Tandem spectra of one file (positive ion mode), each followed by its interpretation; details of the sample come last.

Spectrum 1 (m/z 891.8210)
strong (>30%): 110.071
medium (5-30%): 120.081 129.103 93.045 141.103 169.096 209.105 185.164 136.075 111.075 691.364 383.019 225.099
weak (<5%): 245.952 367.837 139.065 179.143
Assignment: Fragments with one fitting formula: 136.075 C8H10NO+, 129.103 C6H13N2O+, 120.081 C8H10N+, 110.071 C5H8N3+, 93.045 C5H5N2+. Commonly read as 120.081 (phenylalanine immonium), 110.071 (histidine immonium), though other structures fit. The spectrum may be mixed. Eluted at 1044 s. Collision energy 50.

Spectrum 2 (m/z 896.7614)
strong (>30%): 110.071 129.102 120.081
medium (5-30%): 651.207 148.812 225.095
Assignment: Fragments with one fitting formula: 129.102 C6H13N2O+, 120.081 C8H10N+, 110.071 C5H8N3+. Commonly read as 120.081 (phenylalanine immonium), 110.071 (histidine immonium), though other structures fit. Eluted at 1049 s. Collision energy 50.

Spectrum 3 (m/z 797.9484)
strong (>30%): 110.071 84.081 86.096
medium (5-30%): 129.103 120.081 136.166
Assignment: Fragments with one fitting formula: 110.071 C5H8N3+, 86.096 C5H12N+, 84.081 C5H10N+. Commonly read as 110.071 (histidine immonium), 86.096 (leucine or isoleucine immonium), 84.081 (lysine or pipecolate immonium), though other structures fit. The spectrum may be mixed. Eluted at 1045 s. Collision energy 50.

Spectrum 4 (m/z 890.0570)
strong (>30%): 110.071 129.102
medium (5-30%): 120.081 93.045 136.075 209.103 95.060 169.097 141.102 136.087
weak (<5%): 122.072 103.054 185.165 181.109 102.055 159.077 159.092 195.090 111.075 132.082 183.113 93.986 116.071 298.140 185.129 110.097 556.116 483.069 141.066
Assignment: Fragments with one fitting formula: 169.097 C8H13N2O2+, 141.102 C7H13N2O+, 136.087 C7H10N3+, 136.075 C8H10NO+, 129.102 C6H13N2O+, 120.081 C8H10N+, 110.071 C5H8N3+, 95.060 C5H7N2+, 93.045 C5H5N2+. Commonly read as 120.081 (phenylalanine immonium), 110.071 (histidine immonium), though other structures fit. The spectrum may be mixed. Eluted at 1044 s. Collision energy 50.

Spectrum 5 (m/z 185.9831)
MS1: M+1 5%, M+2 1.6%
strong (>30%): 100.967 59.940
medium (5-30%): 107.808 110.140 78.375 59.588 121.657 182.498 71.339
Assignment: Reads as inorganic or metal-containing ion. A better scan would help confirm this. Estimated probability 0.78. Eluted at 1078 s. Collision energy 50.

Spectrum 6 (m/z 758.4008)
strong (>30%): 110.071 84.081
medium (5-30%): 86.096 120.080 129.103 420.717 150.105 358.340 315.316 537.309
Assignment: Fragments with one fitting formula: 120.080 C8H10N+, 110.071 C5H8N3+, 86.096 C5H12N+, 84.081 C5H10N+. Commonly read as 120.080 (phenylalanine immonium), 110.071 (histidine immonium), 86.096 (leucine or isoleucine immonium), though other structures fit. The spectrum may be mixed. Eluted at 1041 s. Collision energy 50.

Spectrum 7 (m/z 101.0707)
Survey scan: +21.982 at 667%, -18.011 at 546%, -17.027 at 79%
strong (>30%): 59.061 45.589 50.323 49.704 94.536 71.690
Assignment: Composition C4H9N2O+; not identified further. A better scan would help confirm this. Some main peaks are unassigned, so the spectrum may be mixed. Eluted at 1079 s. Collision energy 50.

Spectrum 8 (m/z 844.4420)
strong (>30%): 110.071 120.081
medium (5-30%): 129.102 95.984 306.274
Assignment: Ion formula probably C37H58N13O10+. Estimated probability 0.72. The spectrum may be mixed. Eluted at 1047 s. Collision energy 50.
Fragment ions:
  95.984 C4O3+•
  110.071 C5H8N3+
  120.081 C8H10N+
  129.102 C6H13N2O+

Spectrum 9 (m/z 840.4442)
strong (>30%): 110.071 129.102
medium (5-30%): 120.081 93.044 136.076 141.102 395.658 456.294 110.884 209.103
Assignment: Fragments with one fitting formula: 141.102 C7H13N2O+, 136.076 C8H10NO+, 129.102 C6H13N2O+, 120.081 C8H10N+, 110.071 C5H8N3+, 93.044 C5H5N2+. Commonly read as 120.081 (phenylalanine immonium), 110.071 (histidine immonium), though other structures fit. The spectrum may be mixed. Eluted at 1044 s. Collision energy 50.

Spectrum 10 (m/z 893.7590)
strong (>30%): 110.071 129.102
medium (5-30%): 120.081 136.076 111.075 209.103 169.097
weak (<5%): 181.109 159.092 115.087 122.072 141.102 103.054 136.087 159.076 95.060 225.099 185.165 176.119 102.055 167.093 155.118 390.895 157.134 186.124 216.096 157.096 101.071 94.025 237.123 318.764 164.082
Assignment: Fragments with one fitting formula: 169.097 C8H13N2O2+, 136.076 C8H10NO+, 129.102 C6H13N2O+, 120.081 C8H10N+, 110.071 C5H8N3+. Commonly read as 120.081 (phenylalanine immonium), 110.071 (histidine immonium), though other structures fit. The spectrum may be mixed. Eluted at 1040 s. Collision energy 50.

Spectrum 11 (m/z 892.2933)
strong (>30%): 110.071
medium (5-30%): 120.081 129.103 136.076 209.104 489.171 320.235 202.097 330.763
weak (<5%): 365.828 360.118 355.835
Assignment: Fragments with one fitting formula: 136.076 C8H10NO+, 120.081 C8H10N+, 110.071 C5H8N3+. Commonly read as 120.081 (phenylalanine immonium), 110.071 (histidine immonium), though other structures fit. The spectrum may be mixed. Eluted at 1044 s. Collision energy 50.

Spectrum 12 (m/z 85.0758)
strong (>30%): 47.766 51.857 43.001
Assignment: Composition C4H9N2+; not identified further. A better scan would help confirm this. Some main peaks are unassigned, so the spectrum may be mixed. Eluted at 1073 s. Collision energy 50.

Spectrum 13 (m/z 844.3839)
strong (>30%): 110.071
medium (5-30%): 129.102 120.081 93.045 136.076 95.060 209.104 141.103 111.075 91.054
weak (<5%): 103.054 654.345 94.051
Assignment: Fragments with one fitting formula: 141.103 C7H13N2O+, 136.076 C8H10NO+, 129.102 C6H13N2O+, 120.081 C8H10N+, 110.071 C5H8N3+, 95.060 C5H7N2+, 93.045 C5H5N2+, 91.054 C7H7+. Commonly read as 120.081 (phenylalanine immonium), 110.071 (histidine immonium), though other structures fit. The spectrum may be mixed. Eluted at 1043 s. Collision energy 50.

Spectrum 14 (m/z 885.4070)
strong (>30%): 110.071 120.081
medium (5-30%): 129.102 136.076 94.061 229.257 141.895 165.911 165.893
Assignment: Fragments with one fitting formula: 136.076 C8H10NO+, 129.102 C6H13N2O+, 120.081 C8H10N+, 110.071 C5H8N3+. Commonly read as 136.076 (tyrosine immonium), 120.081 (phenylalanine immonium), 110.071 (histidine immonium), though other structures fit. The spectrum may be mixed. Eluted at 1044 s. Collision energy 50.

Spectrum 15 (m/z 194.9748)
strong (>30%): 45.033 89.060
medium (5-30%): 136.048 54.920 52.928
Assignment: Unknown. The spectrum may be mixed. Eluted at 1050 s. Collision energy 50.

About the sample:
Acquired on: Thermo Orbitrap Exploris 240
This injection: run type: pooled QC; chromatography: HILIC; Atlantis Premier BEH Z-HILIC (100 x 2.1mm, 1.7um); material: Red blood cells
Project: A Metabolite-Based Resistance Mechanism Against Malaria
